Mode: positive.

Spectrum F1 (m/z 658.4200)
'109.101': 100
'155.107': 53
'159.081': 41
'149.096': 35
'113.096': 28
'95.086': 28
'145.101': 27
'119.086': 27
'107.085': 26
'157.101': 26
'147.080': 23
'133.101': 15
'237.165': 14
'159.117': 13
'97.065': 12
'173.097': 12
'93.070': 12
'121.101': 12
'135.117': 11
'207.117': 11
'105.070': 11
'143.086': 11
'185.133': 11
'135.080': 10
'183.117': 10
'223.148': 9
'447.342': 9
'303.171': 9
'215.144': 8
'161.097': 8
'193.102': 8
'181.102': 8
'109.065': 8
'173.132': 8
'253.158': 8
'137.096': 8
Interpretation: Low-mass fragments fit 173.132 C13H17+, 159.117 C12H15+, 157.101 C12H13+, 155.107 C9H15O2+, 149.096 C10H13O+, 145.101 C11H13+, 143.086 C11H11+, 137.096 C9H13O+, 135.117 C10H15+, 135.080 C9H11O+, 133.101 C10H13+, 121.101 C9H13+, 119.086 C9H11+, 113.096 C7H13O+, 109.101 C8H13+, 109.065 C7H9O+, 107.085 C8H11+, 105.070 C8H9+, 97.065 C6H9O+, 95.086 C7H11+, 93.070 C7H9+. No confident formula. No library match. RT = 674 s

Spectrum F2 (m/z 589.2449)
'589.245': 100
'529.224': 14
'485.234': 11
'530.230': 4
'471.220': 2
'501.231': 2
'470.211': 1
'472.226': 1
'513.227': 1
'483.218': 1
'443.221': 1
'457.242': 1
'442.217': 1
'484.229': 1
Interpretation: Best ion formula, uncertain: C35H33N4O5+. Confidence 0.54. RT = 676 s.
Peaks: 589.245 C35H33N4O5+ (precursor); 529.224 C33H29N4O3+; 513.227 C33H29N4O2+; 501.231 C34H31NO3+•; 470.211 C33H28NO2+; 442.217 C32H28NO+
Candidates for C35H32N4O5 [M+H]+, with the chance of each: C=CC1=C(C)c2cc3[nH]c(c(C=CC(=O)O)c3C)c3c4nc(cc5[nH]c(cc1n2)c(C)c5CC)C(C)=C4C(=O)C3C(=O)OC, p=27%; something else, p=73%

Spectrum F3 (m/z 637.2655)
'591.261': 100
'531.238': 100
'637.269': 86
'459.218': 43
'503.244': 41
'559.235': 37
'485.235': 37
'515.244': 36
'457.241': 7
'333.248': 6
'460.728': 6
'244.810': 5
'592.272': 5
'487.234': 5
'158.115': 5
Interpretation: Best ion formula, uncertain: C36H37N4O7+. Another ion of the same compound would help confirm this. Confidence 0.54. RT = 678 s.
Peaks: 637.269 C36H37N4O7+ (precursor); 591.261 C35H35N4O5+; 559.235 C34H31N4O4+; 487.234 C28H31N4O4+

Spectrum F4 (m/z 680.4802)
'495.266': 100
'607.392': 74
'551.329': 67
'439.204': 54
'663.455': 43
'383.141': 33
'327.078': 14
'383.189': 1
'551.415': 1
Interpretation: [M+NH4]+ of C42H63O4P, probably Tris(2,4-di-tert-butylphenyl)phosphate, CC(C)(C)c1ccc(OP(=O)(Oc2ccc(C(C)(C)C)cc2C(C)(C)C)Oc2ccc(C(C)(C)C)cc2C(C)(C)C)c(C(C)(C)C)c1. Confidence 0.84. RT = 681 s.
Peaks: 663.455 C42H64O4P+; 607.392 C38H56O4P+; 551.329 C34H48O4P+; 495.266 C30H40O4P+; 439.204 C26H32O4P+; 383.141 C22H24O4P+; 327.078 C18H16O4P+
Candidates for C42H63O4P [M+NH4]+, with the chance of each: Tris(2,4-di-tert-butylphenyl)phosphate, CC(C)(C)c1ccc(OP(=O)(Oc2ccc(C(C)(C)C)cc2C(C)(C)C)Oc2ccc(C(C)(C)C)cc2C(C)(C)C)c(C(C)(C)C)c1, p=84%; something else, p=16%

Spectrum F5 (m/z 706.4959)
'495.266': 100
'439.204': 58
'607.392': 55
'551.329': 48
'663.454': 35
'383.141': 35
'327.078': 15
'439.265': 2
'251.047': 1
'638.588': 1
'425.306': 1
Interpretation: Ranked ion formulas (unconfirmed): C44H69NO4P+ (98% of fragment height). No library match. RT = 681 s

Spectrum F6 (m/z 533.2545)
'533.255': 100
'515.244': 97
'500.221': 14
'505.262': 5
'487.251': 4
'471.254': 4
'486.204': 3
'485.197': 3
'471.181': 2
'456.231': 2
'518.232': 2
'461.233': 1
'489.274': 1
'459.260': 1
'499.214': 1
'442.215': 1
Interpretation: Ion C33H33N4O3+, likely [M+H]+ of C33H32N4O3; structure open. Confidence 0.81. RT = 682 s.
Peaks: 533.255 C33H33N4O3+ (precursor); 515.244 C33H31N4O2+; 505.262 C32H33N4O2+; 500.221 C32H28N4O2+•; 487.251 C32H31N4O+

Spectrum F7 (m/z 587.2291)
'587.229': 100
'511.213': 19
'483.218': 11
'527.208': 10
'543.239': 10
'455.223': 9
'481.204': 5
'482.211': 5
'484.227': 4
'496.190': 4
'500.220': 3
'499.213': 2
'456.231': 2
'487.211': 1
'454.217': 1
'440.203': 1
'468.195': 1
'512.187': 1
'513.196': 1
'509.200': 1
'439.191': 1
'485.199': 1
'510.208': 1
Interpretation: Ion C35H31N4O5+, likely [M+H]+ of C35H30N4O5; structure open. Confidence 0.74. RT = 684 s.
Peaks: 587.229 C35H31N4O5+ (precursor); 543.239 C34H31N4O3+; 527.208 C33H27N4O3+; 511.213 C33H27N4O2+; 500.220 C32H28N4O2+•; 499.213 C32H27N4O2+; 484.227 C34H30NO2+; 482.211 C34H28NO2+; 454.217 C33H28NO+
Candidates for C35H30N4O5 [M+H]+, with the chance of each: C=CC1=C(C)c2cc3[nH]c(c(C=CC(=O)O)c3C)c3c4nc(cc5[nH]c(cc1n2)c(C)c5C=C)C(C)=C4C(=O)C3C(=O)OC, p=30%; something else, p=70%

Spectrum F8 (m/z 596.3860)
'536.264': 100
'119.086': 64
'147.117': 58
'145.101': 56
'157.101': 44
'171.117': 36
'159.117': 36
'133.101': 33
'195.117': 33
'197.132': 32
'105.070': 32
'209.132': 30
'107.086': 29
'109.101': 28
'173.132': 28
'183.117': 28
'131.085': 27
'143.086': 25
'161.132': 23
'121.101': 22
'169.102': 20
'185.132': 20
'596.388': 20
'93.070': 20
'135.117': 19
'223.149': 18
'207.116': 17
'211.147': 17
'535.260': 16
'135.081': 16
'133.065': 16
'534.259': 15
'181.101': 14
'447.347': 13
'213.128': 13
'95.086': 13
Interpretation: Low-mass fragments fit 173.132 C13H17+, 171.117 C13H15+, 169.102 C13H13+, 161.132 C12H17+, 159.117 C12H15+, 157.101 C12H13+, 147.117 C11H15+, 145.101 C11H13+, 143.086 C11H11+, 135.117 C10H15+, 135.081 C9H11O+, 133.101 C10H13+, 131.085 C10H11+, 121.101 C9H13+, 119.086 C9H11+, 109.101 C8H13+, 107.086 C8H11+, 105.070 C8H9+, 95.086 C7H11+, 93.070 C7H9+. No confident formula. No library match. RT = 684 s

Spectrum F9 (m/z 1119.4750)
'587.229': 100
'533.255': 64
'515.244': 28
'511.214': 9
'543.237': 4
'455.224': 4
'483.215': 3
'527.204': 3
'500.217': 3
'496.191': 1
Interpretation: Best ion formula, uncertain: C66H64N8NaO8+. Another ion of the same compound would help confirm this. Much of the strong signal is not assigned to this ion. RT = 685 s

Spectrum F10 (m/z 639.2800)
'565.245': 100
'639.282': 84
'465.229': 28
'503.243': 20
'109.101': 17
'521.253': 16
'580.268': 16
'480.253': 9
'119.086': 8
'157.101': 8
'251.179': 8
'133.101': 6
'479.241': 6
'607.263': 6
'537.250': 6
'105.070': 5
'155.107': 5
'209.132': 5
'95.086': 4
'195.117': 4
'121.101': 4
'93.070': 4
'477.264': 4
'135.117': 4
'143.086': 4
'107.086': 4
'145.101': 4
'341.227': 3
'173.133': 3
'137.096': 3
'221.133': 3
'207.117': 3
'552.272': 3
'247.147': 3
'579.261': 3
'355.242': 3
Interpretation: Best ion formula, uncertain: C36H39N4O7+. Confidence 0.61. RT = 687 s.
Peaks: 639.282 C36H39N4O7+ (precursor); 565.245 C33H33N4O5+; 537.250 C32H33N4O4+; 480.253 C32H34NO3+; 465.229 C29H29N4O2+; 251.179 C19H23+; 209.132 C16H17+; 195.117 C15H15+; 157.101 C12H13+; 155.107 C9H15O2+; 133.101 C10H13+; 121.101 C9H13+; 119.086 C9H11+; 109.101 C8H13+; 105.070 C8H9+; 95.086 C7H11+

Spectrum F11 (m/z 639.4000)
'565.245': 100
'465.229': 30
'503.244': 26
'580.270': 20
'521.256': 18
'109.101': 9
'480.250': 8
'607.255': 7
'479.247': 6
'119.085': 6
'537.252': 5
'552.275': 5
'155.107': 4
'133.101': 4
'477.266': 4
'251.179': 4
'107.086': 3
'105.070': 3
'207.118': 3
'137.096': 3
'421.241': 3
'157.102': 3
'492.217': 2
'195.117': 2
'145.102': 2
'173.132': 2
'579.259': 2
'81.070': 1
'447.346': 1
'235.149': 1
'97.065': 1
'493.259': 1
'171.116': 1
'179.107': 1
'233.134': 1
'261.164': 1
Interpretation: Low-mass fragments fit 119.085 C9H11+, 109.101 C8H13+. No confident formula. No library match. RT = 687 s

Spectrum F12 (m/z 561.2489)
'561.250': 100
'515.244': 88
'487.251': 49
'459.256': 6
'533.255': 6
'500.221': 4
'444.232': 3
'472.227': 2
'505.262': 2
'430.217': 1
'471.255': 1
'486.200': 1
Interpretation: Best ion formula, uncertain: C34H33N4O4+. Confidence 0.66. RT = 688 s.
Peaks: 561.250 C34H33N4O4+ (precursor); 533.255 C33H33N4O3+; 515.244 C33H31N4O2+

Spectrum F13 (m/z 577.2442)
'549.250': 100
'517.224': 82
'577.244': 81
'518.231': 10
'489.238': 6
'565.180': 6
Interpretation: Best ion formula, uncertain: C34H33N4O5+. Confidence 0.70. RT = 689 s.
Peaks: 577.244 C34H33N4O5+ (precursor); 549.250 C33H33N4O4+; 517.224 C32H29N4O3+
Candidates for C34H32N4O5 [M+H]+, with the chance of each: C=Cc1c(C)c2cc3nc(c4c5[nH]c(cc6nc(cc1[nH]2)C(C)=C6CC)c(C)c5C(=O)OC4=O)C(CCC(=O)OC)=C3C, p=7%; C=CC1=C(C)c2cc3nc(c4c5[nH]c(cc6[nH]c(cc1n2)c(C)c6CC)c(C)c5C(=O)OC(=O)C4)C(=CCC(=O)O)C3C, p=6%; C=Cc1c(C)c2cc3nc(c4c5nc(cc6[nH]c(cc1[nH]2)c(C)c6CC)C(C)=C5C(=O)OC(=O)C4)C1(C3)CC1CC(=O)O, p=4%; something else, p=83%

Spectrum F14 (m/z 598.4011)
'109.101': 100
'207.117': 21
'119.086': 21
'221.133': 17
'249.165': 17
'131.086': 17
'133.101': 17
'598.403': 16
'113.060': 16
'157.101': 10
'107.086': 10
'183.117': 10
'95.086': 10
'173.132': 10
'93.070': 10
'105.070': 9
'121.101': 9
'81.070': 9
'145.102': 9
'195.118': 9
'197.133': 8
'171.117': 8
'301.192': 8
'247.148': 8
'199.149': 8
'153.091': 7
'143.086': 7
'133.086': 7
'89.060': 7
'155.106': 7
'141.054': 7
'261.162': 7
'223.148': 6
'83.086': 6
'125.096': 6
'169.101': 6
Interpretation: Low-mass fragments fit 173.132 C13H17+, 171.117 C13H15+, 169.101 C13H13+, 157.101 C12H13+, 155.106 C9H15O2+, 143.086 C11H11+, 141.054 C7H9O3+, 133.101 C10H13+, 133.086 C6H13O3+, 131.086 C10H11+, 125.096 C8H13O+, 121.101 C9H13+, 119.086 C9H11+, 113.060 C6H9O2+, 109.101 C8H13+, 107.086 C8H11+, 105.070 C8H9+, 95.086 C7H11+, 93.070 C7H9+, 89.060 C4H9O2+, 83.086 C6H11+, 81.070 C6H9+. No confident formula. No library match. RT = 689 s

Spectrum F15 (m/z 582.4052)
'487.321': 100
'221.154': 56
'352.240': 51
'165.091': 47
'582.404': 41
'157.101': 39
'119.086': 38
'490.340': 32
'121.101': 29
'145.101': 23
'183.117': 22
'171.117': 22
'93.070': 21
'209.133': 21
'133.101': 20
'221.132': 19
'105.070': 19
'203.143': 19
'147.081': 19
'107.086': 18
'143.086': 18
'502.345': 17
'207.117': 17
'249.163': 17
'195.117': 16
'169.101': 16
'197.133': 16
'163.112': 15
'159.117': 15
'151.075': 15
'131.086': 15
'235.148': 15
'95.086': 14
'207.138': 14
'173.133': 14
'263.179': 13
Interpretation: Low-mass fragments fit 173.133 C13H17+, 171.117 C13H15+, 169.101 C13H13+, 165.091 C10H13O2+, 163.112 C11H15O+, 159.117 C12H15+, 157.101 C12H13+, 151.075 C9H11O2+, 145.101 C11H13+, 143.086 C11H11+, 133.101 C10H13+, 131.086 C10H11+, 121.101 C9H13+, 119.086 C9H11+, 107.086 C8H11+, 105.070 C8H9+, 95.086 C7H11+, 93.070 C7H9+. No confident formula. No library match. RT = 690 s

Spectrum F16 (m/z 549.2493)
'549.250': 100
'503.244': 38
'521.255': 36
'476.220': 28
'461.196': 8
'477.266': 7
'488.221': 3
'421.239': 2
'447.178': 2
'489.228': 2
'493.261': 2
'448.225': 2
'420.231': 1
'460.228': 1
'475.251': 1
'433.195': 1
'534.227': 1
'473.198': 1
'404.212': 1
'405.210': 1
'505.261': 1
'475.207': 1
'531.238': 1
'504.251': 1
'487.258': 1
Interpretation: Ion C33H33N4O4+, likely [M+H]+ of C33H32N4O4; structure open. A better scan would help confirm this. Confidence 0.83. RT = 691 s.
Peaks: 549.250 C33H33N4O4+ (precursor); 521.255 C32H33N4O3+; 503.244 C32H31N4O2+; 493.261 C31H33N4O2+; 489.228 C31H29N4O2+; 477.266 C31H33N4O+; 476.220 C30H28N4O2+•; 461.196 C29H25N4O2+
Candidates for C33H32N4O4 [M+H]+, with the chance of each: CCC1=C(C)C2=NC1=CC1=NC3=C4C5=NC(=CC6=NC(=C2)C(CC)=C6C)C(C)C5CCC(=O)C4(O)OC(=O)C3=C1C (in silico), p=12%; something else, p=88%

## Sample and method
Source given for the study: environmental samples
Instrument: Q Exactive
Extract: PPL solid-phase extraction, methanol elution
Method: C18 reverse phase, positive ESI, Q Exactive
Material: seawater dissolved organic matter
Dataset: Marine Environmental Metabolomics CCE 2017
